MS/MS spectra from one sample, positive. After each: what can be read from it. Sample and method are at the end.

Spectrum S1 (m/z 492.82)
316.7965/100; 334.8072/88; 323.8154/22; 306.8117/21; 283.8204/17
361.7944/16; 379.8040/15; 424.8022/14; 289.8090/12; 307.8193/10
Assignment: Likely inorganic or metal-containing ion. Observed at 11.0 min.

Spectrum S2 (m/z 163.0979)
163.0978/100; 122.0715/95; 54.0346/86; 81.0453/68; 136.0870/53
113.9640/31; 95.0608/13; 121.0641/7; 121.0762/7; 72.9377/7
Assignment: By mass alone: 136.0870 C7H10N3+, 122.0715 C6H8N3+, 121.0762 C7H9N2+, 95.0608 C5H7N2+, 81.0453 C4H5N2+. No formula scored well. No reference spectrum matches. Observed at 11.0 min.

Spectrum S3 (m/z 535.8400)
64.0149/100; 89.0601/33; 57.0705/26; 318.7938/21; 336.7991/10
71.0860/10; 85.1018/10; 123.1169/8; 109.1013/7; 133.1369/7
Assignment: Likely inorganic or metal-containing ion. This scan alone may not settle the call. Observed at 11.0 min.

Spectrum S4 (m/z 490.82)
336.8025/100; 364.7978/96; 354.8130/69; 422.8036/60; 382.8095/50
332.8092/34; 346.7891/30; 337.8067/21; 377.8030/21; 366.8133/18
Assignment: Likely inorganic or metal-containing ion. Observed at 11.0 min.

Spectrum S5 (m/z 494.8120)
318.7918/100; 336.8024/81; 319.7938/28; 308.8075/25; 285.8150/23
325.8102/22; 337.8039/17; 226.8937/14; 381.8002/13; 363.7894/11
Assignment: Likely inorganic or metal-containing ion. Observed at 11.0 min.

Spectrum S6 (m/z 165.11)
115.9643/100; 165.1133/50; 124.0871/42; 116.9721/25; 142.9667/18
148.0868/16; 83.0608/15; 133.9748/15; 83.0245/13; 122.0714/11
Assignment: By mass alone: 83.0608 C4H7N2+. No formula scored well. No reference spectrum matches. Observed at 11.0 min.

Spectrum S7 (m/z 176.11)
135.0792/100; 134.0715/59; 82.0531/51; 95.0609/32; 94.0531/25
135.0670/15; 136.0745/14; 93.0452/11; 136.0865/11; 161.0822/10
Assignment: No formula scored well. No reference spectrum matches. Observed at 11.0 min.

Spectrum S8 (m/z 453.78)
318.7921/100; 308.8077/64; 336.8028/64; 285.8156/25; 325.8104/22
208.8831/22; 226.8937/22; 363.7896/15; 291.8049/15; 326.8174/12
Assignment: Likely inorganic or metal-containing ion. Observed at 11.0 min.

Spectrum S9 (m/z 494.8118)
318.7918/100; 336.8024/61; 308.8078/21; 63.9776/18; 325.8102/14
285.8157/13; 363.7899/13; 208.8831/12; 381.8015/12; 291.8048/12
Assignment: Likely inorganic or metal-containing ion. Observed at 11.0 min.

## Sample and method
Source: Euphorbiaceae
Mass spectrometer: Q-Exactive Plus
Preparation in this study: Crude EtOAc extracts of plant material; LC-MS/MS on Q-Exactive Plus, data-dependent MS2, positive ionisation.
Method: Q-Exactive Plus, ddMS2, positive mode
Material: plant crude extract
Setting: New Caledonia
Extract: ethyl acetate
Project: New Caledonian Euphorbiaceae part2
